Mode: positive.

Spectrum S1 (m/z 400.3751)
strong (>30%): 400.3756 [precursor] 298.3083 [C19H40NO+] 129.0901 [C7H13O2+]
Tentative composition C24H50NO3+. Eluted at 30.1 min.

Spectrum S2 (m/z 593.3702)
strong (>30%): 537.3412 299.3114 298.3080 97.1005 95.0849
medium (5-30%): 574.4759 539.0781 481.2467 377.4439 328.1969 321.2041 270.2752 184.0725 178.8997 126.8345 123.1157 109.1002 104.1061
Low-mass fragments fit 123.1157 C9H15+, 109.1002 C8H13+, 104.1061 C5H14NO+, 97.1005 C7H13+, 95.0849 C7H11+. No formula scored well. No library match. Eluted at 29.2 min.

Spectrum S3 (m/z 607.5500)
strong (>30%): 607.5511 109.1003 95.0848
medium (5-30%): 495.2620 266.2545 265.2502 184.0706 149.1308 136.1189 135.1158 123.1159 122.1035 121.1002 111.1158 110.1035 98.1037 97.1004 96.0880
Low-mass fragments fit 149.1308 C11H17+, 135.1158 C10H15+, 123.1159 C9H15+, 121.1002 C9H13+, 111.1158 C8H15+, 109.1003 C8H13+, 97.1004 C7H13+, 95.0848 C7H11+. No formula scored well. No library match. Eluted at 30.2 min.

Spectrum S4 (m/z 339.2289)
strong (>30%): 283.1676 [C19H23O2+ (loss of C4H8)] 233.1332
medium (5-30%): 321.2835 303.2720 265.2113 247.2211
weak (<5%): 322.2743 311.2202 282.2026 177.0969 163.1120 149.0935 135.0749 121.0814 109.0846 97.0786 95.0896 81.0952
Likely formula C23H30O2 ([M+H]+, ion C23H31O2+). This scan alone may not settle the call. Eluted at 28.4 min.

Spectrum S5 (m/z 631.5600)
strong (>30%): 341.2670 [C20H37O4+]
medium (5-30%): 614.3818 613.4611 575.3466 557.5213 347.2617 346.2499 343.2643 342.2535 [C23H34O2+•] 293.2245 [C22H29+] 291.2215 273.2238 267.1970 265.2803
weak (<5%): 395.2703 349.2815 345.2963 [C20H41O4+] 321.2512
Likely formula C41H76O5 ([M+H-H2O]+, ion C41H75O4+). Likely class: Glycerolipids. This scan alone may not settle the call. Eluted at 30.8 min.

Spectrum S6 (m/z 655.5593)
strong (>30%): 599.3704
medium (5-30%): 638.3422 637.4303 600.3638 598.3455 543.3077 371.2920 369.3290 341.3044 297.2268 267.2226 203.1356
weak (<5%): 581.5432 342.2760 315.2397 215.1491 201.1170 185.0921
The ion is C43H75O4+. This scan alone may not settle the call. Some main peaks are unassigned, so the spectrum may be mixed. Eluted at 30.2 min.

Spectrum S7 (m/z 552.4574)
strong (>30%): 552.4581 [precursor]
medium (5-30%): 534.4479 [C33H60NO4+ (loss of H2O)] 298.3081 [C19H40NO+]
weak (<5%): 342.2249 [C18H32NO5+] 281.1726 [C16H25O4+] 195.1365 [C12H19O2+]
Tentative composition C33H62NO5+. This scan alone may not settle the call. Eluted at 29.0 min.

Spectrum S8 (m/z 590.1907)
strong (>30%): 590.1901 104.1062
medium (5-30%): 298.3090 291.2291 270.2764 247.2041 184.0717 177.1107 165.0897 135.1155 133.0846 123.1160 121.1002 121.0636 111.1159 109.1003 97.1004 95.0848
Low-mass fragments fit 135.1155 C10H15+, 123.1160 C9H15+, 121.1002 C9H13+, 111.1159 C8H15+, 109.1003 C8H13+, 104.1062 C5H14NO+, 97.1004 C7H13+, 95.0848 C7H11+. Ranked ion formulas (unconfirmed): C21H36NO18+, score 0.19. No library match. Eluted at 28.7 min.

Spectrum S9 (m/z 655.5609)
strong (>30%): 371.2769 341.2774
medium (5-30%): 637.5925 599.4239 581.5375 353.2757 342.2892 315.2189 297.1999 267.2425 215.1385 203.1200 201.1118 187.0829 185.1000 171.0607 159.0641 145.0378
The ion is C43H75O4+. This scan alone may not settle the call. Some main peaks are unassigned, so the spectrum may be mixed. Eluted at 28.0 min.

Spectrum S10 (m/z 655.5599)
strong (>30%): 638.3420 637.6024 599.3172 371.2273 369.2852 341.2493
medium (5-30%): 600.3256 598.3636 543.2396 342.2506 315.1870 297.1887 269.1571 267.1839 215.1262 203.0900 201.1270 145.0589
The ion is C43H75O4+. This scan alone may not settle the call. Some main peaks are unassigned, so the spectrum may be mixed. Eluted at 29.2 min.

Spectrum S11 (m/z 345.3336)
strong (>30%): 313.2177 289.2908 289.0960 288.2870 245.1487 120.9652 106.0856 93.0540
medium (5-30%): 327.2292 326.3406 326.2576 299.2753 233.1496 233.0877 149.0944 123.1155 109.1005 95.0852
Tentative composition C21H45O3+. Eluted at 28.8 min.

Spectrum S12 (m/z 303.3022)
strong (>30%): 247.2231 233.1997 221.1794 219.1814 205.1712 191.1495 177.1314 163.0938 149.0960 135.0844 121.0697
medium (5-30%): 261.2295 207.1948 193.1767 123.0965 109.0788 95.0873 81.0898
The ion is C22H39+. This scan alone may not settle the call. Some main peaks are unassigned, so the spectrum may be mixed. Eluted at 29.1 min.

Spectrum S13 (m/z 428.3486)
strong (>30%): 311.2919 [C20H39O2+] 195.0789 [C14H11O+] 141.0686 [C11H9+] 98.9834
medium (5-30%): 373.1894 359.0265 328.2306 309.2780 [C20H37O2+] 307.0894 298.3065 [C19H40NO+] 288.2867 [C17H38NO2+] 270.2766 [C17H36NO+] 233.1507 [C15H21O2+] 185.1521 [C11H21O2+] 157.0486 123.1158 [C9H15+] 113.0956 [C7H13O+] 95.0846 [C7H11+]
Tentative composition C28H46NO2+. This scan alone may not settle the call. Eluted at 30.1 min.

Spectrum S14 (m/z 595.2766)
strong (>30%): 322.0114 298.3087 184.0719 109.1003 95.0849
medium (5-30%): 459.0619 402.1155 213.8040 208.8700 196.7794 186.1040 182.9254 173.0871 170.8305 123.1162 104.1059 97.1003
Low-mass fragments fit 123.1162 C9H15+, 109.1003 C8H13+, 104.1059 C5H14NO+, 97.1003 C7H13+, 95.0849 C7H11+. No formula scored well. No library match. Eluted at 27.7 min.

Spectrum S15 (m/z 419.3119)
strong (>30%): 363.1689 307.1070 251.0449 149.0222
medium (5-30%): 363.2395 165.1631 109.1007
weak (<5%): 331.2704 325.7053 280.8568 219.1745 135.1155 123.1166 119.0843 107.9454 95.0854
Likely formula C26H42O4 ([M+H]+, ion C26H43O4+). Some main peaks are unassigned, so the spectrum may be mixed. Eluted at 28.3 min.

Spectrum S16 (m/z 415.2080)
strong (>30%): 171.1364 [C10H19O2+] 119.0845 [C9H11+]
medium (5-30%): 359.1736 298.3077 271.2800 270.2767 143.1053 [C8H15O2+]
weak (<5%): 172.1398 107.0482 [C7H7O+]
Tentative composition C24H31O6+. This scan alone may not settle the call. Eluted at 30.9 min.
Ranked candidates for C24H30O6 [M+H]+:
  Dimethyldibenzylidene sorbitol, Cc1ccc(C2OC3COC(c4ccc(C)c(C)c4)OC3C(C(O)CO)O2)cc1C (0.11)
  CCc1ccc(C2OC3COC(c4ccc(CC)cc4)OC3C(C(O)CO)O2)cc1 (0.06)
  not listed (0.83)

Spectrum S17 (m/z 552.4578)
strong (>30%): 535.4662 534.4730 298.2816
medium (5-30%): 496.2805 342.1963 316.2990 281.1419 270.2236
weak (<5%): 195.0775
Tentative composition C33H62NO5+. This scan alone may not settle the call. Eluted at 28.0 min.

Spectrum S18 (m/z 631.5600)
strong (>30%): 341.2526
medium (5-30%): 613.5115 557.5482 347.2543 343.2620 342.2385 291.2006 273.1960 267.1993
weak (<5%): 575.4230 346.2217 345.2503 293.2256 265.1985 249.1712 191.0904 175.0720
The ion is C41H75O4+. This scan alone may not settle the call. Eluted at 29.6 min.

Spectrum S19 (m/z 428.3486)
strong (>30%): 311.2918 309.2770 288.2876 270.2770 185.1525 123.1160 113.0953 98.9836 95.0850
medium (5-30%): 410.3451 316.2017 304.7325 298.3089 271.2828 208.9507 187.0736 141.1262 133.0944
Ranked ion formulas (unconfirmed): C28H46NO2+, score 0.76. The first would be C28H45NO2 as [M+H]+. Assuming C28H46NO2+: fragments: 311.2918 C20H39O2+, 309.2770 C20H37O2+, 298.3089 C19H40NO+, 288.2876 C17H38NO2+, 270.2770 C17H36NO+, 187.0736 C12H11O2+, 185.1525 C11H21O2+, 141.1262 C9H17O+, 123.1160 C9H15+, 113.0953 C7H13O+, 95.0850 C7H11+. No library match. Eluted at 31.5 min.

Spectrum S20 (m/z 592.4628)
strong (>30%): 104.1062 [C5H14NO+]
medium (5-30%): 298.3079 [C19H40NO+] 184.0719 [C5H15NO4P+]
weak (<5%): 321.2035 124.9988
Likely formula C32H66NO6P ([M+H]+, ion C32H67NO6P+). Likely class: Glycerophospholipids. Eluted at 31.4 min.

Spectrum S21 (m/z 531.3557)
strong (>30%): 347.1742 [C20H28O3P+] 291.1120 [C16H20O3P+]
medium (5-30%): 441.2878 403.2364 [C24H36O3P+] 385.2259 235.0499 [C12H12O3P+] 147.1156 [C11H15+]
weak (<5%): 419.2304 401.2197 329.1635 269.1281 215.0812 213.0657 189.1624 151.1107
Likely formula C32H51O4P ([M+H]+, ion C32H52O4P+). Likely class: Benzene and substituted derivatives. Eluted at 28.5 min.
Ranked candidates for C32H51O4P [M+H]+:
  CC(C)(C)c1ccc(OP(OCCCCO)Oc2ccc(C(C)(C)C)cc2C(C)(C)C)c(C(C)(C)C)c1 (in silico) (0.15)
  not listed (0.85)

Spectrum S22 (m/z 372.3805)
strong (>30%): 316.3194 [C19H42NO2+ (loss of C4H8)]
medium (5-30%): 298.3000
weak (<5%): 356.0916 336.3273 317.2283
The ion is C23H50NO2+. This scan alone may not settle the call. Eluted at 27.7 min.

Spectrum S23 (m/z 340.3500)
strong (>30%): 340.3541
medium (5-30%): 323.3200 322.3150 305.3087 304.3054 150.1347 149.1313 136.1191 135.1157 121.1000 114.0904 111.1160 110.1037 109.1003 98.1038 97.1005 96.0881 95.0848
Low-mass fragments fit 135.1157 C10H15+, 121.1000 C9H13+, 111.1160 C8H15+, 109.1003 C8H13+, 97.1005 C7H13+, 95.0848 C7H11+. No formula scored well. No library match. Eluted at 29.4 min.

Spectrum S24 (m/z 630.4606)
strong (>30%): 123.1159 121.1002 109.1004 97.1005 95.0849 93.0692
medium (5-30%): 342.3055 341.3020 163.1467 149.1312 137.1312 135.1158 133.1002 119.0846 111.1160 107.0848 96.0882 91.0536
Low-mass fragments fit 163.1467 C12H19+, 149.1312 C11H17+, 137.1312 C10H17+, 135.1158 C10H15+, 133.1002 C10H13+, 123.1159 C9H15+, 121.1002 C9H13+, 119.0846 C9H11+, 111.1160 C8H15+, 109.1004 C8H13+, 107.0848 C8H11+, 97.1005 C7H13+, 95.0849 C7H11+, 93.0692 C7H9+, 91.0536 C7H7+. No formula scored well. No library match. Eluted at 28.7 min.

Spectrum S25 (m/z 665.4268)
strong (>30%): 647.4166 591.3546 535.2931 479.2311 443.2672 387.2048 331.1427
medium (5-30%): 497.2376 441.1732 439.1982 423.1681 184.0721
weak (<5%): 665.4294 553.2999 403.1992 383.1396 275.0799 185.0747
Losses from the precursor: H2O to 647.4166. Ranked ion formulas (unconfirmed): C43H57N2O4+, score 0.28. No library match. Eluted at 31.2 min.

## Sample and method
Species: Homo sapiens
MS platform: LTQ Orbitrap Velos
Preparation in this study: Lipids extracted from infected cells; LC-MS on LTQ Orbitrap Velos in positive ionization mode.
Strain: 2B4
Time: 0 h post-infection
Dose: MOI 5
Treatment: mock infection
Method: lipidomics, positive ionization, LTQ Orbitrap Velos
Material: cells
Dataset: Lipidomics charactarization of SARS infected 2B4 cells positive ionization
